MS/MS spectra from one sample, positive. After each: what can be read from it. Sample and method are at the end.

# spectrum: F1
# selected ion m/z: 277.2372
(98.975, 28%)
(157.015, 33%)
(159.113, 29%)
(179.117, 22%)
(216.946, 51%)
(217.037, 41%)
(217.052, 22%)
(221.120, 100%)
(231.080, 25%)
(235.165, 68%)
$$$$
No confident formula. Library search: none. RT = 1.0 min

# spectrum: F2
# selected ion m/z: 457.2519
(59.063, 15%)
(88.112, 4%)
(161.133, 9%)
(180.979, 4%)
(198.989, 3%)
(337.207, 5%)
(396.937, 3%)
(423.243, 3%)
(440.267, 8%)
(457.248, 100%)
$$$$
By mass alone: 161.133 C12H17+, 88.112 C5H14N+. No confident formula. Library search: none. RT = 1.0 min

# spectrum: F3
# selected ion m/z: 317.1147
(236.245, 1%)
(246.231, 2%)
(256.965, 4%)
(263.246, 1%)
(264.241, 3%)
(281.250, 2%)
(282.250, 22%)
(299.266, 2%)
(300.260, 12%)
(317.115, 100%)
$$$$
Tentative composition C14H22O6P+. Possibly formed in the source. RT = 1.1 min

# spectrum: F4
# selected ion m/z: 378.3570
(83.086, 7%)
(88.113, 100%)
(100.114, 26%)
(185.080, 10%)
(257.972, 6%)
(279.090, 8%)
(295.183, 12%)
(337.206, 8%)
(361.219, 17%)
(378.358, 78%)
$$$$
By mass alone: 88.113 C5H14N+, 83.086 C6H11+. No confident formula. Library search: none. RT = 1.3 min

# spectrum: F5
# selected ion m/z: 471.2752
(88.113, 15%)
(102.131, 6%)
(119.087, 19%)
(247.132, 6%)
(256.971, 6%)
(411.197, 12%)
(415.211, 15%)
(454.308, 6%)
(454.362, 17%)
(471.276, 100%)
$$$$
Losses from the precursor: C4H8 to 415.211. By mass alone: 88.113 C5H14N+. No confident formula. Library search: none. RT = 1.3 min

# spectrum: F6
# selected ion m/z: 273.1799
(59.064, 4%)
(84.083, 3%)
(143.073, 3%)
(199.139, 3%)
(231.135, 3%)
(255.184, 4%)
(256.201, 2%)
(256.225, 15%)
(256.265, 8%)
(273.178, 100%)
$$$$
No confident formula. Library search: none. RT = 1.5 min

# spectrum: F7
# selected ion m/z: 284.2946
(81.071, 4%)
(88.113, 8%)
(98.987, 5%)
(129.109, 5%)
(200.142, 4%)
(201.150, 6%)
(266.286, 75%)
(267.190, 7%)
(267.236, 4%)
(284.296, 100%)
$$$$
Likely formula C18H37NO ([M+H]+, ion C18H38NO+). RT = 1.5 min.
Fragment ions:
- m/z 284.296 C18H38NO+ (precursor)
- m/z 266.286 C18H36N+ (H2O lost)

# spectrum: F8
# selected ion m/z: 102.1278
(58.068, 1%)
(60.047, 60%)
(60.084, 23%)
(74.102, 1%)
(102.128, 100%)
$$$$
Tentative composition C6H16N+. RT = 1.7 min

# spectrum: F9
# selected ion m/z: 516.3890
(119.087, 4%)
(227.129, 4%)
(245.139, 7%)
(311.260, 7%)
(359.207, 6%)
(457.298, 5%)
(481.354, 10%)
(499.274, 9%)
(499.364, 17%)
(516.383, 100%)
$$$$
Losses from the precursor: NH3 to 499.364, H2O + NH3 to 481.354. By mass alone: 119.087 C9H11+. No confident formula. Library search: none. RT = 1.8 min

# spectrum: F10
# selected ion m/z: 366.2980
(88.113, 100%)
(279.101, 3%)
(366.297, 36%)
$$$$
Composition C20H41NNaO3+; not identified further. Another ion of the same compound would help confirm this. RT = 2.2 min

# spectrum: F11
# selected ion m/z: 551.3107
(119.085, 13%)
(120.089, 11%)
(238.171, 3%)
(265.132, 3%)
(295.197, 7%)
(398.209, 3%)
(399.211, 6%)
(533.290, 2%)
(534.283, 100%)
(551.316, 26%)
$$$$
Losses from the precursor: NH3 to 534.283. By mass alone: 119.085 C9H11+. No confident formula. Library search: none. RT = 2.2 min

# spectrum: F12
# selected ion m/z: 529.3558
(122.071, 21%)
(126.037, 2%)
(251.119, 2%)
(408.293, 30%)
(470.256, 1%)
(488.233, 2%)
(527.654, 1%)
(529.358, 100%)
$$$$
Likely formula C30H49N4O2S ([M]+, ion C30H49N4O2S+). Likely class: Diazines. RT = 2.4 min.
Possible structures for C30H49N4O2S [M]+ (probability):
- CCCCCCCCC=CCCCCCCCC(=O)OCCc1sc[n+](Cc2cnc(C)nc2N)c1C (in silico) (0.14)
- not listed (0.86)
Fragment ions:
- m/z 529.358 C30H49N4O2S+ (precursor)
- m/z 408.293 C24H42NO2S+
- m/z 251.119 C16H15N2O+
- m/z 126.037 C6H8NS+
- m/z 122.071 C6H8N3+

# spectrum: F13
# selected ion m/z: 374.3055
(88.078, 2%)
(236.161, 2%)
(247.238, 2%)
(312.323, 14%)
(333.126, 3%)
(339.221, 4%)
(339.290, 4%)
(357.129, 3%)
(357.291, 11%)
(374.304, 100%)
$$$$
Tentative composition C22H41NNaO2+. Another ion of the same compound would help confirm this. RT = 2.4 min

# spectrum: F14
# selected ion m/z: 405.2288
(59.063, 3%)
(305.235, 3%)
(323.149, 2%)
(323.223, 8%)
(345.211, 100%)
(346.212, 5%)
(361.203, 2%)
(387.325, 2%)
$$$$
Candidate ion formulas, none certain: C24H29N4O2+ (score 0.27, explains 60%). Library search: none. RT = 2.5 min

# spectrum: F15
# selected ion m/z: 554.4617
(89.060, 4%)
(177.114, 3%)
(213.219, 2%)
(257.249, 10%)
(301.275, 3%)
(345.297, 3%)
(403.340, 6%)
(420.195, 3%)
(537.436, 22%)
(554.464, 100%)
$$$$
Tentative composition C29H64NO8+. This spectrum alone may not be enough to confirm it. RT = 2.5 min.
Possible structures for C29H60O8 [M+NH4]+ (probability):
- CCCCCCCCCCOCC(C)OCC(C)OCC(C)OCC(C)OCC(C)OCCOCCO (in silico) (0.12)
- not listed (0.88)
Fragment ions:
- m/z 554.464 C29H64NO8+ (precursor)
- m/z 537.436 C29H61O8+ (NH3 lost)
- m/z 301.275 C18H37O3+
- m/z 257.249 C16H33O2+

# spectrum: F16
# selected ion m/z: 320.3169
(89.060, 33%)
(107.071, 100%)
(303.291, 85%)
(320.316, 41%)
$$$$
Tentatively 2-(2-tetradecoxyethoxy)ethanol, CCCCCCCCCCCCCCOCCOCCO or a related isomer (C18H38O3, [M+NH4]+). RT = 2.8 min.
Possible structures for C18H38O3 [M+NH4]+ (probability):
- 2-(2-tetradecoxyethoxy)ethanol, CCCCCCCCCCCCCCOCCOCCO (0.62)
- not listed (0.38)
Fragment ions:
- m/z 320.316 C18H42NO3+ (precursor)
- m/z 303.291 C18H39O3+ (NH3 lost)
- m/z 107.071 C4H11O3+

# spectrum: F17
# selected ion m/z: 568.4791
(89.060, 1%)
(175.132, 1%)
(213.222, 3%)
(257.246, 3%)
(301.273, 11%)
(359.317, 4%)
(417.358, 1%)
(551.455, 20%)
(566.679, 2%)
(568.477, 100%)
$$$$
Losses from the precursor: NH3 to 551.455. By mass alone: 89.060 C4H9O2+. No confident formula. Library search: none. RT = 2.9 min

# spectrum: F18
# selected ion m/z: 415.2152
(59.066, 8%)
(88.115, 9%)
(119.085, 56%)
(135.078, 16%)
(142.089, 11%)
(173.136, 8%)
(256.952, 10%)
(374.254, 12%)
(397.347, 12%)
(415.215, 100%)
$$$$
By mass alone: 119.085 C9H11+. No confident formula. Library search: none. RT = 3.1 min

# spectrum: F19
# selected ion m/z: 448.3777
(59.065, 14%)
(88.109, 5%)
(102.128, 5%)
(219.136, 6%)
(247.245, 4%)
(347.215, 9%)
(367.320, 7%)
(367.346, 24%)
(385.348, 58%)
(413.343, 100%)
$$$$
Losses from the precursor: H2O + NH3 to 413.343. Candidate ion formulas, none certain: C28H50NO3+ (score 0.67, explains 58%). If right, neutral C28H49NO3, [M+H]+. Under C28H50NO3+: assigned ions: 413.343 C28H45O2+, 385.348 C27H45O+, 367.320 C23H43O3+, 102.128 C6H16N+. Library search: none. RT = 3.1 min

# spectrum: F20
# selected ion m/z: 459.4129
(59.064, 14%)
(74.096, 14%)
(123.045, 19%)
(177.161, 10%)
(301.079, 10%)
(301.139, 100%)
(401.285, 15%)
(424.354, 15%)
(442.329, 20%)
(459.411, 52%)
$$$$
By mass alone: 123.045 C7H7O2+, 74.096 C4H12N+. No confident formula. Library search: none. RT = 3.1 min

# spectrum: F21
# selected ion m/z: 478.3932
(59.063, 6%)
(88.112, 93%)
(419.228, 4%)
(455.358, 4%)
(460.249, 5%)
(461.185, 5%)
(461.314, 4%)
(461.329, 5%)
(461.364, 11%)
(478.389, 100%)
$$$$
By mass alone: 88.112 C5H14N+. Candidate ion formulas, none certain: C26H56NO4S+ (score 0.23, explains 42%). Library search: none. RT = 3.1 min

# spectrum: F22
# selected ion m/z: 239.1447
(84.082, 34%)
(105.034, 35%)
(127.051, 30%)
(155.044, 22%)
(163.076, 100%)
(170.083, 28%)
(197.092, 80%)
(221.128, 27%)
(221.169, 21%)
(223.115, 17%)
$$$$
No confident formula. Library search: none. RT = 3.1 min

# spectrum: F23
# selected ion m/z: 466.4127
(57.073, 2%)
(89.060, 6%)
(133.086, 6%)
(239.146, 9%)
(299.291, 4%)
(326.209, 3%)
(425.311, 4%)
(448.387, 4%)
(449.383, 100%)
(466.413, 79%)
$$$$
Likely formula C25H52O6 ([M+NH4]+, ion C25H56NO6+). Likely class: Organooxygen compounds. A better scan would help confirm this. RT = 3.1 min.
Possible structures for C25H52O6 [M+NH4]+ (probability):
- CCCCCCCCCCCCCCCOCCOCCOCCOCCOCCO (0.48)
- not listed (0.52)
Fragment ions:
- m/z 466.413 C25H56NO6+ (precursor)
- m/z 449.383 C25H53O6+ (NH3 lost)

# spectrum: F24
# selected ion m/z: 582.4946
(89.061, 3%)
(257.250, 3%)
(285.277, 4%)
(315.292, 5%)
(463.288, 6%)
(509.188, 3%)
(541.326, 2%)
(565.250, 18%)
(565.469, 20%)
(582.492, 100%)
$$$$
Losses from the precursor: NH3 to 565.469. No confident formula. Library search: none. RT = 3.4 min

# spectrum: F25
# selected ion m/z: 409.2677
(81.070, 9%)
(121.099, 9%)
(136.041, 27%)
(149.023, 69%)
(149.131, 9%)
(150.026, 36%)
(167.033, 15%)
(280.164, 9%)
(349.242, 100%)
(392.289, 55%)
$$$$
By mass alone: 81.070 C6H9+. No confident formula. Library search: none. RT = 3.4 min

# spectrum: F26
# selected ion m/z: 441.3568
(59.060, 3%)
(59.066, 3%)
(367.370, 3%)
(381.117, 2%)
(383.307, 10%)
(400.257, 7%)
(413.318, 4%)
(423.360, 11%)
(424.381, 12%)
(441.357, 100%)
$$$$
By mass alone: 59.060 C2H7N2+. No confident formula. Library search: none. RT = 3.6 min

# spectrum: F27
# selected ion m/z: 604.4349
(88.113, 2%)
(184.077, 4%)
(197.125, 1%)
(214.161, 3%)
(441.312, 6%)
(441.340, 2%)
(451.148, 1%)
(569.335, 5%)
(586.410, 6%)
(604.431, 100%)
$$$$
Probably PC O-24:2, C32H62NO7P, as [M+H]+. RT = 3.6 min

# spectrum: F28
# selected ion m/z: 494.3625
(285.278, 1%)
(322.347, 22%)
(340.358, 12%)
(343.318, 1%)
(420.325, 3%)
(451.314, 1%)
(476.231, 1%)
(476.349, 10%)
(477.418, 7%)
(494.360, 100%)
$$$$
Probably LPE O-20:1, C25H52NO6P, as [M+H]+. RT = 3.7 min.
Fragment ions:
- m/z 494.360 C25H53NO6P+ (precursor)
- m/z 476.349 C25H51NO5P+ (H2O lost)
- m/z 420.325 C22H47NO4P+ (C3H6O2 lost)
- m/z 340.358 C22H46NO+
- m/z 322.347 C22H44N+
- m/z 285.278 C18H37O2+

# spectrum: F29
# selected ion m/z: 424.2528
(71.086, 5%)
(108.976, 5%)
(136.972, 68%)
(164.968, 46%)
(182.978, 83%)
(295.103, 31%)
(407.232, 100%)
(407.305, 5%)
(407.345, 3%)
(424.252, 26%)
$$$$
Likely formula C20H38O4S2 ([M+NH4]+, ion C20H42NO4S2+). RT = 4.0 min.
Possible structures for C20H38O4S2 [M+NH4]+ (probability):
- CCCCC(CC)COC(=O)CSSCC(=O)OCC(CC)CCCC (0.29)
- CC(C)CCCCCOC(=O)CSSCC(=O)OCCCCCC(C)C (0.14)
- octyl 2-[(2-octoxy-2-oxoethyl)disulfanyl]acetate, CCCCCCCCOC(=O)CSSCC(=O)OCCCCCCCC (0.07)
- CCCCC(C)CCOC(=O)CSSCC(=O)OCCC(C)CCCC (0.04)
- CC(C)CCC(C)COC(=O)CSSCC(=O)OCC(C)CCC(C)C (0.03)
- not listed (0.43)
Fragment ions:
- m/z 424.252 C20H42NO4S2+ (precursor)
- m/z 295.103 C12H23O4S2+
- m/z 182.978 C4H7O4S2+
- m/z 164.968 C4H5O3S2+
- m/z 136.972 C3H5O2S2+
- m/z 71.086 C5H11+

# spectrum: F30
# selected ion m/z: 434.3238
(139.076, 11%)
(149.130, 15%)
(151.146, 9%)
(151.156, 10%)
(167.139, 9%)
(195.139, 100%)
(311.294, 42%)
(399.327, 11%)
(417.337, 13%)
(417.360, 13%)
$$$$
Candidate ion formulas, none certain: C26H44NO4+ (score 0.12, explains 47%). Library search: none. RT = 4.0 min

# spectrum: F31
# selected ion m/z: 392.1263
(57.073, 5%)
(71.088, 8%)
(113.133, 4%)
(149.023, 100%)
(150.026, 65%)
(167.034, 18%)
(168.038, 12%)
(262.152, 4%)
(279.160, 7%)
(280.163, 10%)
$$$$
Candidate ion formulas, none certain: C16H21F3N3O3S+ (score 0.21, explains 76%). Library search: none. RT = 4.1 min

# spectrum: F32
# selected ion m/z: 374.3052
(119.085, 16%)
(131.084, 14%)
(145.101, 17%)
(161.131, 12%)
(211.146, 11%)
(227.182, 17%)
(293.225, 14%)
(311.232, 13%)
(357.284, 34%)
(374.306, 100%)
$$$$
Tentative composition C24H40NO2+. RT = 4.3 min

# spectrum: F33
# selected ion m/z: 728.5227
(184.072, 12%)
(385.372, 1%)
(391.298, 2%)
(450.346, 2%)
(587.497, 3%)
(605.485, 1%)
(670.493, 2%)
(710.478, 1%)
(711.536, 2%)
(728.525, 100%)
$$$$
Tentative composition C40H75NO8P+. Likely class: Glycerophospholipids. RT = 4.3 min.
Fragment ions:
- m/z 728.525 C40H75NO8P+ (precursor)
- m/z 670.493 C38H71O7P+•
- m/z 184.072 C5H15NO4P+

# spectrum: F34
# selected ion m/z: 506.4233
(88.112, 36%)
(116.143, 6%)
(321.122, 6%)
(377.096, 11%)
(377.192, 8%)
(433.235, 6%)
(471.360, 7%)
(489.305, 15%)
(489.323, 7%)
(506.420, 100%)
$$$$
By mass alone: 116.143 C7H18N+, 88.112 C5H14N+. No confident formula. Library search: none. RT = 4.5 min

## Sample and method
Sample origin: Homo sapiens
Treatment: BSA-oleate
Medium: delipidated serum DMEM
Dose: 200 µM oleate for 24 h
Genotype: PNPLA3 knockdown (shRNA)
Strain: HuH-7_Lok
Material: HuH-7_Lok liver cell line cells
Study: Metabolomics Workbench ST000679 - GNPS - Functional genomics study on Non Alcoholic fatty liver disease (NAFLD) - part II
